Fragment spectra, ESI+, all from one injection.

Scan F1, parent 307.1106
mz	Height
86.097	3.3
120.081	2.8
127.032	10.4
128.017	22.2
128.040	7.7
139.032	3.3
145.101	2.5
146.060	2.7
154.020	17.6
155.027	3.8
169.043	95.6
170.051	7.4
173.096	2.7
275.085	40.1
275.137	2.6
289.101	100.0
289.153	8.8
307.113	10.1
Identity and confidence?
Candidate ion formulas, none certain: C15H19N2O3S+, score 0.67. The first would be C15H18N2O3S as [M+H]+. Under C15H19N2O3S+: peaks explained: 289.101 C15H17N2O2S+, 275.085 C14H15N2O2S+, 169.043 C7H9N2OS+, 128.017 C5H6NOS+, 127.032 C5H7N2S+. Losses from the precursor: H2O to 289.101, CH4O to 275.085. It comes off at 247 s.

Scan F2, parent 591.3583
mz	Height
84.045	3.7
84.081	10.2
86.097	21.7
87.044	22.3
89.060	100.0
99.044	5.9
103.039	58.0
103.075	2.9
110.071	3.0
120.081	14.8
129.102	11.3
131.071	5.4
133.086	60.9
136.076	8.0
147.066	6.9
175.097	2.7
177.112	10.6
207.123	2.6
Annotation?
Small ions: 147.066 C6H11O4+, 136.076 C8H10NO+, 133.086 C6H13O3+, 131.071 C6H11O3+, 129.102 C6H13N2O+, 120.081 C8H10N+, 103.039 C4H7O3+, 99.044 C5H7O2+, 89.060 C4H9O2+, 87.044 C4H7O2+, 86.097 C5H12N+, 84.081 C5H10N+. It comes off at 282 s.

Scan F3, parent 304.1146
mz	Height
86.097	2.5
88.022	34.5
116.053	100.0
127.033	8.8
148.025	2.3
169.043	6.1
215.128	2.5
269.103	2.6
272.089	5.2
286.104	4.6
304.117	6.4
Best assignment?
Candidate ion formulas, none certain: C12H22N3O2S2+, score 0.63. The first would be C12H21N3O2S2 as [M+H]+. Under C12H22N3O2S2+: fragments: 286.104 C12H20N3OS2+, 272.089 C11H18N3OS2+, 169.043 C7H9N2OS+, 127.033 C5H7N2S+, 116.053 C5H10NS+, 88.022 C3H6NS+. It comes off at 247 s.

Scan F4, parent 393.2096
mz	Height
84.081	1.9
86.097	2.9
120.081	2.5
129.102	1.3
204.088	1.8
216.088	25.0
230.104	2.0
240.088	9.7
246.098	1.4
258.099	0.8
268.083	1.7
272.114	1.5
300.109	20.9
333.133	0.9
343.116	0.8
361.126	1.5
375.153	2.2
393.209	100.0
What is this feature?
Small ions: 129.102 C6H13N2O+, 120.081 C8H10N+, 86.097 C5H12N+, 84.081 C5H10N+. It comes off at 213 s.

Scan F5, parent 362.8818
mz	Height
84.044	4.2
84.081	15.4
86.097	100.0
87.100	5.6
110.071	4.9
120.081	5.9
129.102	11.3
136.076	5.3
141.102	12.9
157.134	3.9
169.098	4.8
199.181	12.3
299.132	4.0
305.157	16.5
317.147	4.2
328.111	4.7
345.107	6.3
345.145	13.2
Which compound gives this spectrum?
Small ions: 141.102 C7H13N2O+, 136.076 C8H10NO+, 129.102 C6H13N2O+, 120.081 C8H10N+, 86.097 C5H12N+, 84.081 C5H10N+. It comes off at 199 s.

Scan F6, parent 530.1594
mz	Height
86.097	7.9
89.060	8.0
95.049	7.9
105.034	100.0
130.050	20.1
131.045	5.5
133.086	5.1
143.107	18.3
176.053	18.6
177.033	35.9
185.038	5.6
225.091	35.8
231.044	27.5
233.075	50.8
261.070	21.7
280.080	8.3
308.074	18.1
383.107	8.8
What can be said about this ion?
Candidate ion formulas, none certain: C25H28N3O8S+, score 0.43. Small ions: 143.107 C8H15O2+, 133.086 C6H13O3+, 130.050 C5H8NO3+, 95.049 C6H7O+, 89.060 C4H9O2+, 86.097 C5H12N+. It comes off at 355 s.

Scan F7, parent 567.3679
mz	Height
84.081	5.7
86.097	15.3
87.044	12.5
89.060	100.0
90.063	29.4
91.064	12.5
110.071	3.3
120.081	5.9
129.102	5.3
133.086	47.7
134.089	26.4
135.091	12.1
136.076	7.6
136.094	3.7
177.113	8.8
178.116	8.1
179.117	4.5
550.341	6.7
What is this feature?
Small ions: 136.076 C8H10NO+, 133.086 C6H13O3+, 129.102 C6H13N2O+, 120.081 C8H10N+, 89.060 C4H9O2+, 87.044 C4H7O2+, 86.097 C5H12N+, 84.081 C5H10N+. It comes off at 265 s.

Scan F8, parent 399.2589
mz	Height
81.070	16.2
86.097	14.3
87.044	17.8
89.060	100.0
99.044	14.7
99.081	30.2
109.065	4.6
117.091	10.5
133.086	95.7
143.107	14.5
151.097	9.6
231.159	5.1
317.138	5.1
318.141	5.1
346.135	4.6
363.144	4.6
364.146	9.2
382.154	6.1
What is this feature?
Small ions: 151.097 C6H15O4+, 143.107 C8H15O2+, 133.086 C6H13O3+, 117.091 C6H13O2+, 99.081 C6H11O+, 99.044 C5H7O2+, 89.060 C4H9O2+, 87.044 C4H7O2+, 86.097 C5H12N+, 81.070 C6H9+. It comes off at 289 s.

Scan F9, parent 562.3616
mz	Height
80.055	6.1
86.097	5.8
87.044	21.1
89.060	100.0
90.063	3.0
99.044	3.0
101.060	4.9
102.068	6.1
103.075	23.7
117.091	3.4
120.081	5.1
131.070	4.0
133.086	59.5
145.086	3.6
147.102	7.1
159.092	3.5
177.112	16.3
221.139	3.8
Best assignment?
Candidate ion formulas, none certain: C27H53N3O7P+, score 0.76. Under C27H53N3O7P+: assigned ions: 147.102 C7H15O3+, 131.070 C6H11O3+, 120.081 C8H10N+, 103.075 C5H11O2+, 101.060 C5H9O2+, 87.044 C4H7O2+, 86.097 C5H12N+. It comes off at 372 s.

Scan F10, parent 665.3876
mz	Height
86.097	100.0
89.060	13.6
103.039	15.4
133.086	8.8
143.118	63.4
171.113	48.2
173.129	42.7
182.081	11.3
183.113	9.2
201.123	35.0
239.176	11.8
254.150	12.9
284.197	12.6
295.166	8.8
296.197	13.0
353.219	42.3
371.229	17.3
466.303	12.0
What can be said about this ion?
Candidate ion formulas, none certain: C32H53N6O9+, score 0.37. Small ions: 173.129 C8H17N2O2+, 171.113 C8H15N2O2+, 143.118 C7H15N2O+, 133.086 C6H13O3+, 103.039 C4H7O3+, 89.060 C4H9O2+, 86.097 C5H12N+. It comes off at 315 s.

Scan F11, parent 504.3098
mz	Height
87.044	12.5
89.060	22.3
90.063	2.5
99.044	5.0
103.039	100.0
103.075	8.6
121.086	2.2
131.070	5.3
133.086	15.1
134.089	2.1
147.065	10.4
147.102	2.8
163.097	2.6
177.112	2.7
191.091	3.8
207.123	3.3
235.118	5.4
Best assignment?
Likely undecaethylene glycol, OCCOCCOCCOCCOCCOCCOCCOCCOCCOCCOCCO (C22H46O12, [M+H]+). Class: Organooxygen compounds. What was isolated is the M+1 isotope of that ion. It comes off at 258 s.

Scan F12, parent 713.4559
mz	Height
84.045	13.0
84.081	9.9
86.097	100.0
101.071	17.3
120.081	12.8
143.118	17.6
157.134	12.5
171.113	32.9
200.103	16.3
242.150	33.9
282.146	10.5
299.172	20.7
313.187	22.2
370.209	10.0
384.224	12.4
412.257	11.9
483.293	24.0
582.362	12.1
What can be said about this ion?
Tentative composition C33H61N8O9+. It comes off at 311 s.
Annotated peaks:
- 84.045 C4H6NO+
- 84.081 C5H10N+
- 86.097 C5H12N+
- 101.071 C4H9N2O+
- 120.081 C8H10N+
- 143.118 C7H15N2O+
- 157.134 C8H17N2O+
- 171.113 C8H15N2O2+
- 200.103 C8H14N3O3+
- 242.150 C11H20N3O3+
- 299.172 C13H23N4O4+
- 313.187 C14H25N4O4+
- 370.209 C16H28N5O5+
- 412.257 C19H34N5O5+
- 483.293 C22H39N6O6+
- 582.362 C27H48N7O7+ (C6H13NO2 lost)

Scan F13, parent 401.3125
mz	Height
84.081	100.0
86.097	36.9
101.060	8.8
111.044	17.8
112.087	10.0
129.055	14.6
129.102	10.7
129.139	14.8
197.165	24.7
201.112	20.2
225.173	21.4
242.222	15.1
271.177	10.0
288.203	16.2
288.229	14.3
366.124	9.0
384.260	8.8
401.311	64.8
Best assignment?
Candidate ion formulas, none certain: C20H41N4O4+, score 0.33. Small ions: 129.139 C7H17N2+, 129.102 C6H13N2O+, 129.055 C6H9O3+, 112.087 C5H10N3+, 111.044 C6H7O2+, 101.060 C5H9O2+, 86.097 C5H12N+, 84.081 C5H10N+. It comes off at 189 s.

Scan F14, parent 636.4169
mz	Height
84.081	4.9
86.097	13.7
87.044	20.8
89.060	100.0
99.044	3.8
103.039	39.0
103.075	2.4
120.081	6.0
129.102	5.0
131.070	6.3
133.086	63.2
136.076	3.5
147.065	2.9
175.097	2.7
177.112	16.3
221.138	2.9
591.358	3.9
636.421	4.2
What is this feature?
C28H62NO14+; most likely C28H58O14 as [M+NH4]+. No structure assigned. Class: Organooxygen compounds. It comes off at 280 s.
Annotated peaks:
- 87.044 C4H7O2+
- 89.060 C4H9O2+
- 103.039 C4H7O3+
- 131.070 C6H11O3+
- 133.086 C6H13O3+
- 177.112 C8H17O4+
- 636.421 C28H62NO14+ (precursor)
Ranked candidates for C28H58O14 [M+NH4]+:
- 19% CCOCCOCCOCCOCCOCCOCCOCCOCCOCCOCCOCCOCCOCCO
- 13% OCCOCCOCCOCCOCCOCCOCCCCOCCOCCOCCOCCOCCOCCO (in silico)
- 68% not listed

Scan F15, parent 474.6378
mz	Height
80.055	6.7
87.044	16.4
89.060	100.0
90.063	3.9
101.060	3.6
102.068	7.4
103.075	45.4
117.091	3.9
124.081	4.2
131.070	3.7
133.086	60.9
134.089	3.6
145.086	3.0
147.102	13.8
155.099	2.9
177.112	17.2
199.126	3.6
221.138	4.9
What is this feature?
Small ions: 147.102 C7H15O3+, 133.086 C6H13O3+, 103.075 C5H11O2+, 89.060 C4H9O2+, 87.044 C4H7O2+. It comes off at 355 s.

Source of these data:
Source given for the study: environmental samples
Mass spectrometer: Q Exactive
Study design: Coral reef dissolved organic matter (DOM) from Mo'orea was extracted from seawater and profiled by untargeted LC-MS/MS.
Method: Q Exactive LC-MS/MS, PPL extract
Material: seawater DOM (PPL extract)
Setting: coral reef, Mo'orea
Title: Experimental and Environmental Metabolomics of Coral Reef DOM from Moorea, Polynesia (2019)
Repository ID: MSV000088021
